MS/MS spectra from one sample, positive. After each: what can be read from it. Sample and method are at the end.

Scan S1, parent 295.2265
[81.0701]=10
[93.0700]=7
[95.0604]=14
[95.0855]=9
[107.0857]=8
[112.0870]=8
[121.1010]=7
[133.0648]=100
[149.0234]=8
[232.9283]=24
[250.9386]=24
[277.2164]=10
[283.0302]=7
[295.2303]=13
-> Tentative composition C18H31O3+. Estimated probability 0.78. Eluted at 4.9 min.
Peak assignments: 295.2303 = precursor | 277.2164 = C18H29O2+ (H2O lost) | 133.0648 = C9H9O+ | 107.0857 = C8H11+ | 95.0855 = C7H11+ | 93.0700 = C7H9+ | 81.0701 = C6H9+

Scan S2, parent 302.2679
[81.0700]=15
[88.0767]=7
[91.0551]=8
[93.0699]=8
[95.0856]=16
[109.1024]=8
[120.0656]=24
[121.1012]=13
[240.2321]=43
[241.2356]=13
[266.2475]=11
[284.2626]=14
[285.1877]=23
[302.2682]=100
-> Tentative composition C17H36NO3+. Estimated probability 0.53. Eluted at 4.9 min.
Peak assignments: 302.2682 = precursor | 266.2475 = C17H32NO+ (2 H2O lost) | 240.2321 = C15H30NO+ (C2H6O2 lost) | 120.0656 = C4H10NO3+ | 95.0856 = C7H11+ | 93.0699 = C7H9+ | 91.0551 = C7H7+ | 88.0767 = C4H10NO+ | 81.0700 = C6H9+

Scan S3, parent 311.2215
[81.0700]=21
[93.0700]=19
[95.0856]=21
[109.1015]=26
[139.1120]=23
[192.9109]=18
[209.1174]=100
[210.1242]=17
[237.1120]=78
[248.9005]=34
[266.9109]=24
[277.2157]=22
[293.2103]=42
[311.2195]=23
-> Ion formula C18H31O4+; adduct and structure open. Eluted at 5.0 min.

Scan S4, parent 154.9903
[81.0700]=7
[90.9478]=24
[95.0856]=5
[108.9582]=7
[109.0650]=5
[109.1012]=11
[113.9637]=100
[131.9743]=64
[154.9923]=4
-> Probably not a sample metabolite as such: iron adduct ion, FeC4H7N2O+. Estimated probability 0.92. Eluted at 5.0 min.

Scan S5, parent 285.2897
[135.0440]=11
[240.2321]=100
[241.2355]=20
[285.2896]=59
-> [M+H]+ of C17H36N2O; probably N-[3-(Dimethylamino)propyl]dodecanamide, CCCCCCCCCCCC(=O)NCCCN(C)C or a near isomer. Class: Fatty Acyls. Estimated probability 0.89. Eluted at 5.0 min.
Candidates for C17H36N2O [M+H]+, with the chance of each: 89% N-[3-(Dimethylamino)propyl]dodecanamide, CCCCCCCCCCCC(=O)NCCCN(C)C | 11% not listed
Peak assignments: 285.2896 = precursor | 240.2321 = C15H30NO+ (C2H7N lost)

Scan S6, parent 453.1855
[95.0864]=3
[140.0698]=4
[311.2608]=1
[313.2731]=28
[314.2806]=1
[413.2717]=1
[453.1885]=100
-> Tentative composition C24H30NaO7+. This ion alone may not settle the call. Eluted at 5.0 min.

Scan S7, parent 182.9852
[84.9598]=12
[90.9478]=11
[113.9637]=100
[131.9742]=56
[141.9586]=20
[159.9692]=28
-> Likely inorganic or metal-containing ion. Estimated probability 0.80. Eluted at 5.0 min.

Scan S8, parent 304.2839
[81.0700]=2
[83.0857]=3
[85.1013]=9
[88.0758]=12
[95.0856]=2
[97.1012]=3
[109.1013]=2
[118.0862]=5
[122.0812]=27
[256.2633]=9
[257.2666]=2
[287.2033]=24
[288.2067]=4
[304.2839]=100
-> Tentatively N,N-bis(2-hydroxyethyl)tridecan-1-amine oxide, CCCCCCCCCCCCC[N+]([O-])(CCO)CCO or a related isomer (C17H37NO3, [M+H]+). This scan alone may not settle the call. Estimated probability 0.56. Eluted at 5.1 min.
Candidates for C17H37NO3 [M+H]+, with the chance of each: 56% N,N-bis(2-hydroxyethyl)tridecan-1-amine oxide, CCCCCCCCCCCCC[N+]([O-])(CCO)CCO | 44% not listed
Peak assignments: 304.2839 = precursor | 256.2633 = C16H34NO+ (CH4O2 lost) | 122.0812 = C4H12NO3+ | 118.0862 = C5H12NO2+ | 109.1013 = C8H13+ | 97.1012 = C7H13+ | 95.0856 = C7H11+ | 88.0758 = C4H10NO+ | 85.1013 = C6H13+ | 83.0857 = C6H11+ | 81.0700 = C6H9+

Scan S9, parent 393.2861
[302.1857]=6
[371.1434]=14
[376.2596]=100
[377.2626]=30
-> Tentatively CC(C)(C)C(=O)Nc1cc(NC(=O)C(C)(C)C)cc(NC(=O)C(C)(C)C)c1 (C21H33N3O3, [M+NH4]+). Class: Benzene and substituted derivatives. Estimated probability 0.66. Eluted at 5.1 min.
Candidates for C21H33N3O3 [M+NH4]+, with the chance of each: 66% CC(C)(C)C(=O)Nc1cc(NC(=O)C(C)(C)C)cc(NC(=O)C(C)(C)C)c1 | 5% N-[3,5-bis(2-methylbutanoylamino)phenyl]-2-methylbutanamide, CCC(C)C(=O)Nc1cc(NC(=O)C(C)CC)cc(NC(=O)C(C)CC)c1 | 29% not listed
Peak assignments: 376.2596 = C21H34N3O3+ (NH3 lost)

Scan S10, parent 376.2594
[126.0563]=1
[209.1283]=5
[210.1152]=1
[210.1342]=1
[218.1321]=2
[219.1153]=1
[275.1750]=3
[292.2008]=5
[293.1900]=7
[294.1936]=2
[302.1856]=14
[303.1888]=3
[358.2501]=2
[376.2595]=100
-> Likely CC(C)(C)C(=O)Nc1cc(NC(=O)C(C)(C)C)cc(NC(=O)C(C)(C)C)c1 (C21H33N3O3, [M+H]+). Estimated probability 0.75. Eluted at 5.1 min.
Candidates for C21H33N3O3 [M+H]+, with the chance of each: 75% CC(C)(C)C(=O)Nc1cc(NC(=O)C(C)(C)C)cc(NC(=O)C(C)(C)C)c1 | 25% not listed
Peak assignments: 376.2595 = precursor | 358.2501 = C21H32N3O2+ (H2O lost) | 302.1856 = C17H24N3O2+ (C4H10O lost) | 292.2008 = C16H26N3O2+ (*Nc1cc(NC(=O)C(C)(C)C)cc(NC(=O)C(C)(C)C)c1) | 275.1750 = C16H23N2O2+ (*c1cc(NC(=O)C(C)(C)C)cc(NC(=O)C(C)(C)C)c1) | 209.1283 = C11H17N2O2+

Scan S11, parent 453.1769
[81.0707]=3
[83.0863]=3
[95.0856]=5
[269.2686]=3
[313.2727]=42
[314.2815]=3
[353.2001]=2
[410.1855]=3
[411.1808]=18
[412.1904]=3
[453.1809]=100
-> Low-mass fragments fit 95.0856 C7H11+, 83.0863 C6H11+, 81.0707 C6H9+. Eluted at 5.2 min.

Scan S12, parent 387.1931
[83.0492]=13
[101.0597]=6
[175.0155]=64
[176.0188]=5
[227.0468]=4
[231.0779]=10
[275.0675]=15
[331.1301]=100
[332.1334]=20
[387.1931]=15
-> Tentative composition C21H27N2O5+. Estimated probability 0.75. Eluted at 5.2 min.
Peak assignments: 387.1931 = precursor | 331.1301 = C17H19N2O5+ (C4H8 lost) | 275.0675 = C13H11N2O5+ | 231.0779 = C12H11N2O3+ | 101.0597 = C5H9O2+ | 83.0492 = C5H7O+

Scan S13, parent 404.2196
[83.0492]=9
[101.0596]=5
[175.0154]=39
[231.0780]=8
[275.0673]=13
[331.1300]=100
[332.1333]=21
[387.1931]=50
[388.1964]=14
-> Likely metal adduct ion. Estimated probability 0.57. Eluted at 5.2 min.

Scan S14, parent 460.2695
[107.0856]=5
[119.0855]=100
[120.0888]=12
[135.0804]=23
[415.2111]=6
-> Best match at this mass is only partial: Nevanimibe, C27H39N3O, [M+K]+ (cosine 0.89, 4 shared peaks). Low-mass fragments fit 119.0855 C9H11+, 107.0856 C8H11+. Eluted at 5.2 min.

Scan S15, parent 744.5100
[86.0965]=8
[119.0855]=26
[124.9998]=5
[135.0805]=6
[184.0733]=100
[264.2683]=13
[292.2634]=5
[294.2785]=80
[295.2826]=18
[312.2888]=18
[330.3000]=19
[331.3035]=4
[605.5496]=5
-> Low-mass fragments fit 119.0855 C9H11+, 86.0965 C5H12N+. Eluted at 5.3 min.

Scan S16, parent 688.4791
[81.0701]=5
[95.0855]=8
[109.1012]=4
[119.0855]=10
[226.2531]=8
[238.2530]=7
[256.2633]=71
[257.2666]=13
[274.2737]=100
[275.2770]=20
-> Candidate ion formulas, none certain: C40H66NO8+, score 0.27. Low-mass fragments fit 119.0855 C9H11+, 95.0855 C7H11+, 81.0701 C6H9+. Eluted at 5.3 min.

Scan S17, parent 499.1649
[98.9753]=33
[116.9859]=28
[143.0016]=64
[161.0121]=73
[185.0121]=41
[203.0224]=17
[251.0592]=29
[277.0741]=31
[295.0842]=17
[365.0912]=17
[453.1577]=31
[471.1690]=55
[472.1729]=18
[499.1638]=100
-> Precursor loses CO to 471.1690, CH2O2 to 453.1577. Eluted at 5.3 min.

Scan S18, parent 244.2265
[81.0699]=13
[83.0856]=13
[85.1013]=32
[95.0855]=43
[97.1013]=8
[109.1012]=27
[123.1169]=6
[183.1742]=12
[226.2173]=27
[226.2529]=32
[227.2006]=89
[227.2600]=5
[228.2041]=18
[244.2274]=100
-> Tentatively N-lauroylethanolamine, CCCCCCCCCCCC(=O)NCCO or a related isomer (C14H29NO2, [M+H]+). Class: Organonitrogen compounds. Estimated probability 0.52. Eluted at 5.4 min.
Candidates for C14H29NO2 [M+H]+, with the chance of each: 52% N-lauroylethanolamine, CCCCCCCCCCCC(=O)NCCO | 11% N-(3-hydroxypropyl)undecanamide, CCCCCCCCCCC(=O)NCCCO | 5% 2-aminoethyl dodecanoate, CCCCCCCCCCCC(=O)OCCN | 32% not listed
Peak assignments: 244.2274 = precursor | 227.2006 = C14H27O2+ (NH3 lost) | 226.2173 = C14H28NO+ (H2O lost) | 183.1742 = C12H23O+ (C2H7NO lost) | 109.1012 = C8H13+ | 97.1013 = C7H13+ | 95.0855 = C7H11+ | 85.1013 = C6H13+ | 83.0856 = C6H11+ | 81.0699 = C6H9+

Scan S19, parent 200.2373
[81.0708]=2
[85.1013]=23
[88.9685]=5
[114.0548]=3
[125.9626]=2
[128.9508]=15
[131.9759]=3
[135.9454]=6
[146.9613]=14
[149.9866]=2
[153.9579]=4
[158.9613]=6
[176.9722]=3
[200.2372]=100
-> Tentative composition C13H30N+. Eluted at 5.4 min.

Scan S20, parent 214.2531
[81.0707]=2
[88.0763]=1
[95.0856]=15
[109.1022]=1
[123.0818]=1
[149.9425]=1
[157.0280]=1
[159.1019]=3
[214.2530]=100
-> Ion formula C14H32N+; adduct and structure open. Eluted at 5.4 min.

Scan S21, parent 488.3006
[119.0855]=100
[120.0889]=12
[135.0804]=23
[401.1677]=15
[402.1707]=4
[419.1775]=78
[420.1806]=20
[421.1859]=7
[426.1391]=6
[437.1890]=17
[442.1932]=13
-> Ion formula C28H42NO6+; adduct and structure open. This scan alone may not settle the call. Much of the strong signal is not assigned to this ion. Eluted at 5.5 min.

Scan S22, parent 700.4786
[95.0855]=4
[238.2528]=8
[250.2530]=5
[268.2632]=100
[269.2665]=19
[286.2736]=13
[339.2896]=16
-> Candidate ion formulas, none certain: C41H66NO8+, score 0.21. Eluted at 5.5 min.

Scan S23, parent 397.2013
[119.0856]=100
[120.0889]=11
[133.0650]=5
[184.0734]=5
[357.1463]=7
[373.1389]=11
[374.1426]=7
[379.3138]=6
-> Tentative composition C24H29O5+. This ion alone may not settle the call. Estimated probability 0.53. Eluted at 5.5 min.
Peak assignments: 133.0650 = C9H9O+ | 119.0856 = C9H11+

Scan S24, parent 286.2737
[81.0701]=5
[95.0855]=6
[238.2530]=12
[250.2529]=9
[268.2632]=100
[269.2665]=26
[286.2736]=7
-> Tentatively 1-aminoheptadec-3-ene-1,2-diol, CCCCCCCCCCCCCC=CC(O)C(N)O or a related isomer (C17H35NO2, [M+H]+). Estimated probability 0.51. Eluted at 5.5 min.
Peak assignments: 286.2736 = precursor | 268.2632 = C17H34NO+ (H2O lost) | 250.2529 = C17H32N+ (2 H2O lost) | 238.2530 = C16H32N+ (CH4O2 lost) | 95.0855 = C7H11+ | 81.0701 = C6H9+

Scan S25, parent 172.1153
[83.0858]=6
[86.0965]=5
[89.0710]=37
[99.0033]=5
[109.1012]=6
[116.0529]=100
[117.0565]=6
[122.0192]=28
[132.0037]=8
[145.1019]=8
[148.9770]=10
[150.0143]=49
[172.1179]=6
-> Tentative composition C9H18NS+. Eluted at 5.5 min.

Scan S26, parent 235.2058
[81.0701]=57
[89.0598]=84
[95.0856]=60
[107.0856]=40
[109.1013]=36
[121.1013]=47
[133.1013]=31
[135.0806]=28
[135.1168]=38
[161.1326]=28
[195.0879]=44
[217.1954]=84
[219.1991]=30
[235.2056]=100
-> Ion formula C16H27O+; adduct and structure open. Estimated probability 0.97. Eluted at 5.5 min.
Peak assignments: 235.2056 = precursor | 217.1954 = C16H25+ (H2O lost) | 161.1326 = C12H17+ (C4H10O lost) | 135.1168 = C10H15+ | 135.0806 = C9H11O+ | 133.1013 = C10H13+ | 109.1013 = C8H13+ | 107.0856 = C8H11+ | 95.0856 = C7H11+ | 81.0701 = C6H9+

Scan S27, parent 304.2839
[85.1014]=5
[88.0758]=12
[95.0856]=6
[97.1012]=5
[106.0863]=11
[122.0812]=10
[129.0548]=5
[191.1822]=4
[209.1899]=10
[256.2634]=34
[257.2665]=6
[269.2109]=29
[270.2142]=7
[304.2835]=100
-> Ion formula C17H38NO3+; adduct and structure open. This scan alone may not settle the call. Estimated probability 0.92. Eluted at 5.6 min.
Candidates for C17H37NO3 [M+H]+, with the chance of each: 12% N,N-bis(2-hydroxyethyl)tridecan-1-amine oxide, CCCCCCCCCCCCC[N+]([O-])(CCO)CCO | 88% not listed
Peak assignments: 304.2835 = precursor | 256.2634 = C16H34NO+ (CH4O2 lost) | 209.1899 = C14H25O+ (C3H13NO2 lost) | 122.0812 = C4H12NO3+ | 106.0863 = C4H12NO2+ | 97.1012 = C7H13+ | 95.0856 = C7H11+ | 88.0758 = C4H10NO+ | 85.1014 = C6H13+

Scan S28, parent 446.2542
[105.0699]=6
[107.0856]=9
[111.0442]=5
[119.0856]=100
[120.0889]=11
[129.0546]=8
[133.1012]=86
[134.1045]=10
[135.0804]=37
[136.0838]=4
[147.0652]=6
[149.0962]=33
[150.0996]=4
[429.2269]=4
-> Likely formula C25H32O6 ([M+NH4]+, ion C25H36NO6+). Estimated probability 0.81. Eluted at 5.6 min.
Candidates for C25H32O6 [M+NH4]+, with the chance of each: 12% Cc1ccc(C2OC3COC(c4ccc(C(C)C)cc4)OC3C(C(O)CO)O2)cc1C | 4% Cc1ccc(C2OCC3OC(c4ccc(C(C)C)cc4)OC(C(O)CO)C3O2)cc1C | 84% not listed
Peak assignments: 429.2269 = C25H33O6+ (NH3 lost) | 149.0962 = C10H13O+ | 147.0652 = C6H11O4+ | 135.0804 = C9H11O+ | 133.1012 = C10H13+ | 129.0546 = C6H9O3+ | 119.0856 = C9H11+ | 111.0442 = C6H7O2+ | 107.0856 = C8H11+ | 105.0699 = C8H9+

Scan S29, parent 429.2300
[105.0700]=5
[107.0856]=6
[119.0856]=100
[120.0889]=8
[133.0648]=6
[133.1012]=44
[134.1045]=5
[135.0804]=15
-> Tentative composition C25H33O6+. This scan alone may not settle the call. Estimated probability 0.66. Eluted at 5.6 min.
Peak assignments: 135.0804 = C9H11O+ | 133.1012 = C10H13+ | 133.0648 = C9H9O+ | 119.0856 = C9H11+ | 107.0856 = C8H11+ | 105.0700 = C8H9+

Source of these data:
Organisms in the study include: Homo sapiens, Propionibacterium acnes
MS platform: Q Exactive
Preparation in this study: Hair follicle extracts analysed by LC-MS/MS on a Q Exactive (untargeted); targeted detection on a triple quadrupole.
Project: hair follicles propimycin detection
Keywords: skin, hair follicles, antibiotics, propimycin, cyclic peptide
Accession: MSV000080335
